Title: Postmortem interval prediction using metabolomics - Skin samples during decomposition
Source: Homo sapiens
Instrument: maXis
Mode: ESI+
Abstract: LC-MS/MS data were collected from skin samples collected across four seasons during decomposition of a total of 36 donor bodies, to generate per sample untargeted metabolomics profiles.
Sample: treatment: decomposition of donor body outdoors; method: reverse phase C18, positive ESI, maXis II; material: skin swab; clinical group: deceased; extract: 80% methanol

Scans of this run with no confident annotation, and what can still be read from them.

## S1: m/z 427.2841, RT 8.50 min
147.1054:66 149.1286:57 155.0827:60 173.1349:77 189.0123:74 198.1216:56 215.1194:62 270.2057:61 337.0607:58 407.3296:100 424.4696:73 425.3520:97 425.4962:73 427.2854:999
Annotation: Best ion formula, uncertain: C25H40NaO4+. This ion alone may not settle the call.

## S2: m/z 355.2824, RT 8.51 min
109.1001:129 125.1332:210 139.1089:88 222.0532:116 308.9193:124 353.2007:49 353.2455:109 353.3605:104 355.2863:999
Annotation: Best ion formula, uncertain: C21H39O4+.

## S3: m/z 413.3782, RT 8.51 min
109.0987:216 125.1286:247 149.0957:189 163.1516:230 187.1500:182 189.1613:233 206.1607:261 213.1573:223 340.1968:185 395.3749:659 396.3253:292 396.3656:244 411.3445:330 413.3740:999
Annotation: The ion is C29H49O+. A better scan would help confirm this. Some main peaks are unassigned, so the spectrum may be mixed.

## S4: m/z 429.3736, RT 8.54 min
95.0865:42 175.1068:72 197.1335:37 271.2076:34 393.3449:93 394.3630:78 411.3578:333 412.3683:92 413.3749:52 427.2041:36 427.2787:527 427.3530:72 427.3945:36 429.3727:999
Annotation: Best ion formula, uncertain: C29H49O2+. A better scan would help confirm this.

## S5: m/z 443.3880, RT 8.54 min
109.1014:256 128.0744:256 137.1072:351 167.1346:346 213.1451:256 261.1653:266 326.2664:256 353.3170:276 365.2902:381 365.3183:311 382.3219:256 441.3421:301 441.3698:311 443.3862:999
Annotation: Best ion formula, uncertain: C30H51O2+. A better scan would help confirm this. Some main peaks are unassigned, so the spectrum may be mixed.

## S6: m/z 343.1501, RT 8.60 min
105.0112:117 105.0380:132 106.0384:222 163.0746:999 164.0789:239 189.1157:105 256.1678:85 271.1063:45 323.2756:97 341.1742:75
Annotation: Tentatively Di(propylene glycol) dibenzoate, CC(COCC(C)OC(=O)c1ccccc1)OC(=O)c1ccccc1 (C20H22O5, [M+H]+). A better scan would help confirm this. (p = 0.69).
Peak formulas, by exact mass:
- m/z 163.0746 C10H11O2+
Ranked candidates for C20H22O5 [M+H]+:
- Di(propylene glycol) dibenzoate, CC(COCC(C)OC(=O)c1ccccc1)OC(=O)c1ccccc1, p=0.69
- 2-(2-benzoyloxypropoxy)propyl benzoate, CC(COC(=O)c1ccccc1)OCC(C)OC(=O)c1ccccc1, p=0.04
- other, p=0.27

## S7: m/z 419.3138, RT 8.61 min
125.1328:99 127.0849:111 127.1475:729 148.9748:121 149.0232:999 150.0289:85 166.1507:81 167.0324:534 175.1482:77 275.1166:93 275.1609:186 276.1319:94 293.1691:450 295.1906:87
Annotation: Ion C26H43O4+, likely [M+H]+ of C26H42O4; structure open. Class: Benzene and substituted derivatives. (p = 0.81).
Peak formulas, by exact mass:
- m/z 295.1906 C17H27O4+
- m/z 175.1482 C13H19+
- m/z 167.0324 C8H7O4+
- m/z 149.0232 C8H5O3+
- m/z 127.1475 C9H19+
- m/z 125.1328 C9H17+

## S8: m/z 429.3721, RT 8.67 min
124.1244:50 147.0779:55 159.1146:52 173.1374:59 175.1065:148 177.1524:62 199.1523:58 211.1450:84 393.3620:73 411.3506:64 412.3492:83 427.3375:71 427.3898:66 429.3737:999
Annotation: Best ion formula, uncertain: C29H49O2+. A better scan would help confirm this.

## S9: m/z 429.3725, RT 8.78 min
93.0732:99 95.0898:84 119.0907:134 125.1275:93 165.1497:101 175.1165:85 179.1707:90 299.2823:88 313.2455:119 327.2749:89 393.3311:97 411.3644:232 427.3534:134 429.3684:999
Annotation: Best ion formula, uncertain: C29H49O2+.

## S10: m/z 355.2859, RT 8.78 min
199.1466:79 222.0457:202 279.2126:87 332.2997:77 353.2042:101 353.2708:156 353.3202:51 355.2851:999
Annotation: Best ion formula, uncertain: C21H39O4+. A better scan would help confirm this.

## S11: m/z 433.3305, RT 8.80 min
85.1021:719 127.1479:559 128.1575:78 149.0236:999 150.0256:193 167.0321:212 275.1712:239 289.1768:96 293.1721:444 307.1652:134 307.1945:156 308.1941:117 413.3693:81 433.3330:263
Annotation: Ion C27H45O4+, likely [M+H]+ of C27H44O4; structure open. Class: Benzene and substituted derivatives. (p = 0.80).
Peak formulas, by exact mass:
- m/z 433.3330 precursor
- m/z 293.1721 C17H25O4+
- m/z 289.1768 C18H25O3+
- m/z 167.0321 C8H7O4+
- m/z 149.0236 C8H5O3+
- m/z 127.1479 C9H19+
- m/z 85.1021 C6H13+

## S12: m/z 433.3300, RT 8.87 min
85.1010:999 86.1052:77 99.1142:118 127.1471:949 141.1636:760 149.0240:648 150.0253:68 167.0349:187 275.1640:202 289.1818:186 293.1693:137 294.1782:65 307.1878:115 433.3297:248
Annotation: Ion C27H45O4+, likely [M+H]+ of C27H44O4; structure open. Class: Benzene and substituted derivatives. (p = 0.94).
Peak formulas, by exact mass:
- m/z 433.3297 precursor
- m/z 307.1878 C18H27O4+
- m/z 289.1818 C18H25O3+
- m/z 275.1640 C17H23O3+
- m/z 167.0349 C8H7O4+
- m/z 149.0240 C8H5O3+
- m/z 141.1636 C10H21+
- m/z 127.1471 C9H19+
- m/z 85.1010 C6H13+
Ranked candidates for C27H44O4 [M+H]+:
- 2-O-decyl 1-O-nonyl benzene-1,2-dicarboxylate, CCCCCCCCCCOC(=O)c1ccccc1C(=O)OCCCCCCCCC, p=0.30
- CC(C)CCCCCCCOC(=O)c1ccccc1C(=O)OCCCCCCC(C)C, p=0.03
- CC(CCCOC(=O)c1ccccc1C(=O)OCCC(C)CC(C)(C)C)CC(C)(C)C (in silico), p=0.03
- other, p=0.64

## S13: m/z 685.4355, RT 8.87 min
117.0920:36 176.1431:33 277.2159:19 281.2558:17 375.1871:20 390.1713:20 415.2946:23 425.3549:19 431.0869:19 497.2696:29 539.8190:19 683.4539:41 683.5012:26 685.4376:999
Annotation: The ion is C42H63NaO4P+. This ion alone may not settle the call.

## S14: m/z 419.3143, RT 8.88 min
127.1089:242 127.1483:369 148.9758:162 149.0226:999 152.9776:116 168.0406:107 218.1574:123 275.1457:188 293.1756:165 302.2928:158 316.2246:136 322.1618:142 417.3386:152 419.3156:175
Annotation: Best ion formula, uncertain: C26H43O4+. Class: Benzene and substituted derivatives. (p = 0.81).
Peak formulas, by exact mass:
- m/z 419.3156 precursor
- m/z 293.1756 C17H25O4+
- m/z 149.0226 C8H5O3+
- m/z 127.1483 C9H19+

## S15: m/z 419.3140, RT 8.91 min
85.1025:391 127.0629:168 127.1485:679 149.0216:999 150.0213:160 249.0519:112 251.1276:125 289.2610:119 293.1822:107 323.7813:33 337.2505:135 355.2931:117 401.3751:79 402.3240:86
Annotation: Ion C26H43O4+, likely [M+H]+ of C26H42O4; structure open. Some main peaks are unassigned, so the spectrum may be mixed.

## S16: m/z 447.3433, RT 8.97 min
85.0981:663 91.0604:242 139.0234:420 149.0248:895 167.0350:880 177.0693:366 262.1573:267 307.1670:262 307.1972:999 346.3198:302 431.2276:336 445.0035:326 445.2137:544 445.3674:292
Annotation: The ion is C28H47O4+. A better scan would help confirm this. Some main peaks are unassigned, so the spectrum may be mixed.

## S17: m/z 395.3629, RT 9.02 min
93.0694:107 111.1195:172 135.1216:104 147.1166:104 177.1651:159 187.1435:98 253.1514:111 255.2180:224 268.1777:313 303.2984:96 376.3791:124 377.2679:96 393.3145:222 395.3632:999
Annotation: Best ion formula, uncertain: C29H47+. A better scan would help confirm this.

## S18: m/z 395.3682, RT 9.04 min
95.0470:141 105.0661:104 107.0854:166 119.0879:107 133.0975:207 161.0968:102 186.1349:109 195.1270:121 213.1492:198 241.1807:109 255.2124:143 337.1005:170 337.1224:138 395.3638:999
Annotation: Best ion formula, uncertain: C29H47+. A better scan would help confirm this.

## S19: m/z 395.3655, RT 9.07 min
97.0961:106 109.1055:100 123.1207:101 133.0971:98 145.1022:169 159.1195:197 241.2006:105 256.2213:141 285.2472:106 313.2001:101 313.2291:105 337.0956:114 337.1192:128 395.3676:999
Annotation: Best ion formula, uncertain: C29H47+. A better scan would help confirm this.

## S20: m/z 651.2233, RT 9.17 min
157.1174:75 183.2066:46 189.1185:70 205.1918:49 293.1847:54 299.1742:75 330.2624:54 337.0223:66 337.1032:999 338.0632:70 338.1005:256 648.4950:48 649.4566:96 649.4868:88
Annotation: Best ion formula, uncertain: C36H36NaO10+. A better scan would help confirm this. (p = 0.87).
Peak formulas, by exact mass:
- m/z 337.0223 C14H9O10+
- m/z 293.1847 C19H26NaO+

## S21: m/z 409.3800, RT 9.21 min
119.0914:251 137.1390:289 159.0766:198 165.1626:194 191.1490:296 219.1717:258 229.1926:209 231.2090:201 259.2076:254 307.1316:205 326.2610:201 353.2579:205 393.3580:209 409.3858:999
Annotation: Best ion formula, uncertain: C30H49+. This ion alone may not settle the call. Some main peaks are unassigned, so the spectrum may be mixed.

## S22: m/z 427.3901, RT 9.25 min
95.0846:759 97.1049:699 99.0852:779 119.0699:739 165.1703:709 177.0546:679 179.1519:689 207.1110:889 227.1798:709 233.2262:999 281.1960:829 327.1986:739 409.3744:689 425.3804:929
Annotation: Best ion formula, uncertain: C30H51O+. A better scan would help confirm this. Some main peaks are unassigned, so the spectrum may be mixed.

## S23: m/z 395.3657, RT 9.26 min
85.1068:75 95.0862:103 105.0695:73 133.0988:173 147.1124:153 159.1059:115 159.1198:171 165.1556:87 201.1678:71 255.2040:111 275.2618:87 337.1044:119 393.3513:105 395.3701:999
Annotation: Best ion formula, uncertain: C29H47+. A better scan would help confirm this.

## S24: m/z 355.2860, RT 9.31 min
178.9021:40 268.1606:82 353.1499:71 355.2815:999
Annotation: Best ion formula, uncertain: C21H39O4+. A better scan would help confirm this.

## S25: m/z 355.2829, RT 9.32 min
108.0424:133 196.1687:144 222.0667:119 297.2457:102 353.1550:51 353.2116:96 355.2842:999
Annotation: Best ion formula, uncertain: C21H39O4+. A better scan would help confirm this.

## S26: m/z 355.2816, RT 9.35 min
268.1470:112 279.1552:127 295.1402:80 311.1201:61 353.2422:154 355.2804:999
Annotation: Best ion formula, uncertain: C21H39O4+. A better scan would help confirm this.

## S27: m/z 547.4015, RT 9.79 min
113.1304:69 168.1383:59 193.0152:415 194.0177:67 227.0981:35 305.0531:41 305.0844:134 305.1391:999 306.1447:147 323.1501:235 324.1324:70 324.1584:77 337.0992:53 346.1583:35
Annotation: Ion C33H55O6+, likely [M+H]+ of C33H54O6; structure open. A better scan would help confirm this. (p = 0.82).
Peak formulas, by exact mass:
- m/z 323.1501 C17H23O6+
- m/z 305.1391 C17H21O5+
- m/z 193.0152 C9H5O5+
Ranked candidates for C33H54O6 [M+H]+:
- Tris(2-ethylhexyl)trimellitate, CCCCC(CC)COC(=O)c1ccc(C(=O)OCC(CC)CCCC)c(C(=O)OCC(CC)CCCC)c1, p=0.17
- tris(2-methylheptyl) benzene-1,2,4-tricarboxylate, CCCCCC(C)COC(=O)c1ccc(C(=O)OCC(C)CCCCC)c(C(=O)OCC(C)CCCCC)c1, p=0.09
- trioctyl benzene-1,2,4-tricarboxylate, CCCCCCCCOC(=O)c1ccc(C(=O)OCCCCCCCC)c(C(=O)OCCCCCCCC)c1, p=0.09
- CCCCCC(C)COC(=O)c1ccc(C(=O)OCCC(C)CCCC)c(C(=O)OCCCCC(C)CC)c1, p=0.03
- other, p=0.62

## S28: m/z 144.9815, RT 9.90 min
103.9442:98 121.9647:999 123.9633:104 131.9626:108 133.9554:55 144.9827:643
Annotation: Best ion formula, uncertain: C5H2N2NaS+. A better scan would help confirm this. Some main peaks are unassigned, so the spectrum may be mixed.

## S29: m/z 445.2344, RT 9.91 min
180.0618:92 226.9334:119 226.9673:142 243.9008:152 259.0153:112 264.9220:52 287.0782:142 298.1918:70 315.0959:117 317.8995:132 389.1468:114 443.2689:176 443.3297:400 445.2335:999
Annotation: Best ion formula, uncertain: C20H39NaO7P+. A better scan would help confirm this.
